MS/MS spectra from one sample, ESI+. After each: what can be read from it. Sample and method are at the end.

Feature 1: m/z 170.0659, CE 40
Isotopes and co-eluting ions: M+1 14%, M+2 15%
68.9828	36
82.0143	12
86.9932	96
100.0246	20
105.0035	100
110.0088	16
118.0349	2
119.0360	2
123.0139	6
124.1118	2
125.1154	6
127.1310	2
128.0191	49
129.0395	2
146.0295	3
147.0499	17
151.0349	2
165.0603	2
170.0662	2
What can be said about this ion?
Likely magnesium adduct ion: MgC6H12NO3+. Retention time: 0.6 min.

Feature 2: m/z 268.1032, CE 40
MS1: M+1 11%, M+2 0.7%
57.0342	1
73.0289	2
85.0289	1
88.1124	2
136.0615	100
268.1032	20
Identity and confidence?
[M+H]+ of C10H13N5O4, probably Adenosine, Nc1ncnc2c1ncn2C1OC(CO)C(O)C1O. Retention time: 0.6 min.
Peaks:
  136.0615 = C5H6N5+ protonated adenine
  268.1032 = precursor
Possible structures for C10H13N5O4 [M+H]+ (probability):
  Adenosine, Nc1ncnc2c1ncn2C1OC(CO)C(O)C1O (0.78)
  not listed (0.22)

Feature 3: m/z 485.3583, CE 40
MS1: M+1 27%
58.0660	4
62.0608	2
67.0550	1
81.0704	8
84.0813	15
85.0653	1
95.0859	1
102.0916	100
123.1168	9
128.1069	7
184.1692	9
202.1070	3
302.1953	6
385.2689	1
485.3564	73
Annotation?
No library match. Ranked ion formulas (unconfirmed): C26H49N2O6+ (score 0.74, explains 93%). If C26H49N2O6+: fragments: 184.1692 C11H22NO+, 128.1069 C7H14NO+, 123.1168 C9H15+, 102.0916 C5H12NO+, 84.0813 C5H10N+, 81.0704 C6H9+. Retention time: 0.5 min.

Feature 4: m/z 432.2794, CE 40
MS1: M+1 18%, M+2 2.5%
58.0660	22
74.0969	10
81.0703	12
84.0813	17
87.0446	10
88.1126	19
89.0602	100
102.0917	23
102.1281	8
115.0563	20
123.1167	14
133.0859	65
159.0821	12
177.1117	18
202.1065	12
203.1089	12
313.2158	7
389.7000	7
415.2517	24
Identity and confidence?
Composition C18H42NO10+; not identified further. This scan alone may not settle the call. Retention time: 0.6 min.
Peaks:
  81.0703 = C6H9+
  87.0446 = C4H7O2+
  89.0602 = C4H9O2+
  123.1167 = C9H15+
  133.0859 = C6H13O3+
  177.1117 = C8H17O4+

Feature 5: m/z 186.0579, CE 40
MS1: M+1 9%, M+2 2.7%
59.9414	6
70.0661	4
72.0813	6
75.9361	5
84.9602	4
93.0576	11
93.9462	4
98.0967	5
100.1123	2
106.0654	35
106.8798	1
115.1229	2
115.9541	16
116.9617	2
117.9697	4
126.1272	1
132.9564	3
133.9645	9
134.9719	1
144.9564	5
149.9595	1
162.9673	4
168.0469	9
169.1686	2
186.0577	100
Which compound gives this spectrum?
Best ion formula, uncertain: C8H12NO2S+. The call may need more than this one scan. Retention time: 0.3 min.

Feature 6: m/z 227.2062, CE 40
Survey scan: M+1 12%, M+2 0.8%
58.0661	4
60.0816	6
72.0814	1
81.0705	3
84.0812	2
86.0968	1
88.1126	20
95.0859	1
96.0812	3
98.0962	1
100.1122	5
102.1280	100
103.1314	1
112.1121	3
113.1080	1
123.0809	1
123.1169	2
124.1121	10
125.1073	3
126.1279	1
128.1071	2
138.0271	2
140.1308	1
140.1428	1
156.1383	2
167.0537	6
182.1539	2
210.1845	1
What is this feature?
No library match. No formula scored well. Retention time: 0.5 min.

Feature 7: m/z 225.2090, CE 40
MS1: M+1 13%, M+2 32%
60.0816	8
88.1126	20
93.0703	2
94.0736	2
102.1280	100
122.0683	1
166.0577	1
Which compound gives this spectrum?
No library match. No formula scored well. Small ions: 102.1280 C6H16N+, 88.1126 C5H14N+, 60.0816 C3H10N+. Retention time: 0.5 min.

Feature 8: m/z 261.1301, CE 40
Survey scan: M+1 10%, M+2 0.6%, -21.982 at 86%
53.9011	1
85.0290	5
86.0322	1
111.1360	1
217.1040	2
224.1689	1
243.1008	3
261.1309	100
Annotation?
Composition C10H22NaO6+; not identified further. Another ion of the same compound would help confirm this. Retention time: 0.6 min.

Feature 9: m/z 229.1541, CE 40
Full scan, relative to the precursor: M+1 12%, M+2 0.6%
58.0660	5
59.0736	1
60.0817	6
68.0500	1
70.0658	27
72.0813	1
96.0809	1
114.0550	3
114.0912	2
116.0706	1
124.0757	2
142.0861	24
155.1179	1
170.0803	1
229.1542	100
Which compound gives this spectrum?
[M]+ of C11H21N2O3, probably Tmap, CC(C(=O)N1CCCC1C(=O)[O-])[N+](C)(C)C. Retention time: 0.6 min.
Peaks:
  58.0660 = C3H8N+
  60.0817 = C3H10N+ protonated trimethylamine
  70.0658 = C4H8N+ pyrrolinium (proline/pyrrolidine immonium)
  114.0550 = C5H8NO2+
  114.0912 = C6H12NO+
  124.0757 = C7H10NO+
  142.0861 = C7H12NO2+
  229.1542 = precursor
Possible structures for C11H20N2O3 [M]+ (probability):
  Tmap, CC(C(=O)N1CCCC1C(=O)[O-])[N+](C)(C)C (0.70)
  not listed (0.30)

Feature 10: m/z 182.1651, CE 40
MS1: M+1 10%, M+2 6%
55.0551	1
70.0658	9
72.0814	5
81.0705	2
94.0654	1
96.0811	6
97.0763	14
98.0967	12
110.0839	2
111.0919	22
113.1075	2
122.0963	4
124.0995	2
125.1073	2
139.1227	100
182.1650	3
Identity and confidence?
Likely formula C10H19N3 ([M+H]+, ion C10H20N3+). Retention time: 0.0 min.
Peaks:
  70.0658 = C4H8N+
  72.0814 = C4H10N+
  96.0811 = C6H10N+
  97.0763 = C5H9N2+
  98.0967 = C6H12N+
  111.0919 = C6H11N2+
  122.0963 = C8H12N+
  139.1227 = C8H15N2+
  182.1650 = precursor

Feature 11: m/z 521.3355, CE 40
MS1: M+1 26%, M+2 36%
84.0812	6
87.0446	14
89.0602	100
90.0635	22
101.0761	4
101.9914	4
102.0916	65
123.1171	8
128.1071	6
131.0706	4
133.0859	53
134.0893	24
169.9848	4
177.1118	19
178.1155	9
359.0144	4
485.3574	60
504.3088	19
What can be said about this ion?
Composition C22H50NO12+; not identified further. What was isolated is the M+1 isotope of that ion. Retention time: 0.5 min.

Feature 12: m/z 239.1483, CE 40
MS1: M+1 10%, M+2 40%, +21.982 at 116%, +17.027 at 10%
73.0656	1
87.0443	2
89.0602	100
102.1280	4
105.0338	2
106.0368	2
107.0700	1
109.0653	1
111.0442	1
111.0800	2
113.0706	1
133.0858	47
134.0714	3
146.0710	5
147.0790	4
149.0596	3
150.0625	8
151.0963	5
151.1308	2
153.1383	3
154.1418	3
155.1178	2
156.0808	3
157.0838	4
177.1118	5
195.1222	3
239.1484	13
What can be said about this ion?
Tentatively pentaethylene glycol, OCCOCCOCCOCCOCCO or a related isomer (C10H22O6, [M+H]+). Retention time: 0.6 min.
Peaks:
  89.0602 = C4H9O2+
  133.0858 = C6H13O3+
  151.0963 = C6H15O4+
  177.1118 = C8H17O4+
  239.1484 = precursor
Possible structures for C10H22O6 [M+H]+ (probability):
  pentaethylene glycol, OCCOCCOCCOCCOCCO (0.45)
  not listed (0.55)

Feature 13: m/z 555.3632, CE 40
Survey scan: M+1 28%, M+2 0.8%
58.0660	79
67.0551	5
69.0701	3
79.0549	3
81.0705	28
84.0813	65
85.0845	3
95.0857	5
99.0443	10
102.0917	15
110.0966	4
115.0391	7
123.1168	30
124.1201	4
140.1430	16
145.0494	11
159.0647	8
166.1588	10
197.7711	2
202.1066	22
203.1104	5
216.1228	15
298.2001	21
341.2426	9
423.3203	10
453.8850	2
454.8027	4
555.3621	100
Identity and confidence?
Likely formula C29H50N2O8 ([M+H]+, ion C29H51N2O8+). Retention time: 0.6 min.
Peaks:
  58.0660 = C3H8N+
  67.0551 = C5H7+
  79.0549 = C6H7+
  81.0705 = C6H9+
  84.0813 = C5H10N+
  95.0857 = C7H11+
  99.0443 = C5H7O2+
  102.0917 = C5H12NO+
  110.0966 = C7H12N+
  115.0391 = C5H7O3+
  123.1168 = C9H15+
  140.1430 = C9H18N+
  145.0494 = C6H9O4+
  166.1588 = C11H20N+
  216.1228 = C10H18NO4+
  341.2426 = C18H33N2O4+
  555.3621 = precursor

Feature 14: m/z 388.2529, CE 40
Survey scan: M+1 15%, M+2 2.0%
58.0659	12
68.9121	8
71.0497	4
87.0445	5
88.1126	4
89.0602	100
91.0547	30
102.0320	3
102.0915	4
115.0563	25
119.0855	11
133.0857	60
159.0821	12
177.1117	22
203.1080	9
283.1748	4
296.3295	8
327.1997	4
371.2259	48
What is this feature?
[M+NH4]+ of C16H34O9, probably Octaethylene glycol, OCCOCCOCCOCCOCCOCCOCCOCCO. Likely class: Organooxygen compounds. Retention time: 0.6 min.
Peaks:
  87.0445 = C4H7O2+
  89.0602 = C4H9O2+ (piece *CCOCCO)
  91.0547 = C7H7+
  119.0855 = C9H11+
  133.0857 = C6H13O3+ (piece *CCOCCOCCO)
  177.1117 = C8H17O4+ (piece *CCOCCOCCOCCO)
  203.1080 = C13H15O2+
  283.1748 = C12H27O7+ (piece *OCCOCCOCCOCCOCCOCCO)
Possible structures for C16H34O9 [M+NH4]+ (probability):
  Octaethylene glycol, OCCOCCOCCOCCOCCOCCOCCOCCO (0.87)
  not listed (0.13)

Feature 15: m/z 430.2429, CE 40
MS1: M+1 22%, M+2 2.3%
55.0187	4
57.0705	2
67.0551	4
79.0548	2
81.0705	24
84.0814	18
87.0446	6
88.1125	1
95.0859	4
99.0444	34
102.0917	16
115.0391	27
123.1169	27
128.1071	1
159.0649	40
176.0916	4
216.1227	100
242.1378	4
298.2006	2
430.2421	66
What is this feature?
[M+H]+ of C21H35NO8, probably COC(=O)CCC(=O)OCCN1C(C)(C)CC(OC(=O)CCC(=O)OC)CC1(C)C. Likely class: Carboxylic acids and derivatives. Retention time: 0.6 min.
Peaks:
  55.0187 = C3H3O+
  81.0705 = C6H9+
  84.0814 = C5H10N+ tetrahydropyridinium (piperidine type)
  87.0446 = C4H7O2+ (piece *CCC(=O)OC)
  99.0444 = C5H7O2+
  102.0917 = C5H12NO+
  115.0391 = C5H7O3+ (piece *C(=O)CCC(=O)OC)
  123.1169 = C9H15+
  159.0649 = C7H11O4+ (piece *CCOC(=O)CCC(=O)OC)
  216.1227 = C10H18NO4+
  430.2421 = precursor
Possible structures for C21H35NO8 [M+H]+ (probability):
  COC(=O)CCC(=O)OCCN1C(C)(C)CC(OC(=O)CCC(=O)OC)CC1(C)C (0.76)
  not listed (0.24)

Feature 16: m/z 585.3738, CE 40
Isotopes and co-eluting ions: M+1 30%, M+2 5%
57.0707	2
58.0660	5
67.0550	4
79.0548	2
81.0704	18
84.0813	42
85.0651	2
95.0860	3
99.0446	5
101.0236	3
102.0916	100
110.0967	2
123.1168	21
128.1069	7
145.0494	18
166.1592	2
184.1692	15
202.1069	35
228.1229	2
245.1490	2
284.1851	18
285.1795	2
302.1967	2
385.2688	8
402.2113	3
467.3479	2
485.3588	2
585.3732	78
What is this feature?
Best ion formula, uncertain: C30H53N2O9+. Retention time: 0.6 min.
Peaks:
  58.0660 = C3H8N+
  81.0704 = C6H9+
  84.0813 = C5H10N+
  99.0446 = C5H7O2+
  102.0916 = C5H12NO+
  123.1168 = C9H15+
  128.1069 = C7H14NO+
  145.0494 = C6H9O4+
  184.1692 = C11H22NO+
  202.1069 = C9H16NO4+
  284.1851 = C15H26NO4+
  385.2688 = C20H37N2O5+
  585.3732 = precursor
Possible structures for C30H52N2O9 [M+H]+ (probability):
  CC1(C)CC(OC(=O)CCC(=O)OC2CC(C)(C)N(CCOC(=O)CCC(=O)O)C(C)(C)C2)CC(C)(C)N1CCO (in silico) (0.10)
  not listed (0.90)

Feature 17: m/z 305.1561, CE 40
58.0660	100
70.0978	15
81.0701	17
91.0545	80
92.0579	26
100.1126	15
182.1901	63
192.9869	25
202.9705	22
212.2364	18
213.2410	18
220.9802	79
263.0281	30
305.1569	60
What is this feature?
Composition C12H26NaO7+; not identified further. Another ion of the same compound would help confirm this. Some main peaks are unassigned, so the spectrum may be mixed. The spectrum may be mixed. Retention time: 0.6 min.

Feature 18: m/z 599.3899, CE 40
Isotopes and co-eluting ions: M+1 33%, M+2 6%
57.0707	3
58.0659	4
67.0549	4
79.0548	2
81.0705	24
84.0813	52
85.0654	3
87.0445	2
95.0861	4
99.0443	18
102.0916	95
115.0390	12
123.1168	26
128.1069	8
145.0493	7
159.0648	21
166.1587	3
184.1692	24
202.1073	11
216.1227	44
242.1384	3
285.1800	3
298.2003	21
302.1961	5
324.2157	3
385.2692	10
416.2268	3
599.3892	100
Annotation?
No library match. Ranked ion formulas (unconfirmed): C31H55N2O9+ (score 0.43, explains 92%). Small ions: 123.1168 C9H15+, 115.0390 C5H7O3+, 84.0813 C5H10N+, 81.0705 C6H9+. Commonly read as 84.0813 (lysine or pipecolate immonium), though other structures fit. Retention time: 0.6 min.

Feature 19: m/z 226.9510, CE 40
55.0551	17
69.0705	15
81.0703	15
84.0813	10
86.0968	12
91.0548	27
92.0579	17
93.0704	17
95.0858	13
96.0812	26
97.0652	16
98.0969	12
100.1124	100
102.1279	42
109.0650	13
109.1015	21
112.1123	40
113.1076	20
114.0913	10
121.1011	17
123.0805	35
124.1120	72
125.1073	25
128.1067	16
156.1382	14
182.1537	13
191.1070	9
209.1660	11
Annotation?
Likely salt cluster ion: C3HO4F3Na3+. This scan alone may not settle the call. The spectrum may be mixed. Retention time: 0.6 min.

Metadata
Organism or sample type: Mus musculus
Mass spectrometer: Thermo Q Exactive Plus Orbitrap
Time: 2 weeks post-surgery
Method: positive ion mode, reversed phase C18
Material: heart
Genotype: Fgf21 floxed control (wild type)
Treatment: sham surgery (control)
This injection: sample source: Heart
Data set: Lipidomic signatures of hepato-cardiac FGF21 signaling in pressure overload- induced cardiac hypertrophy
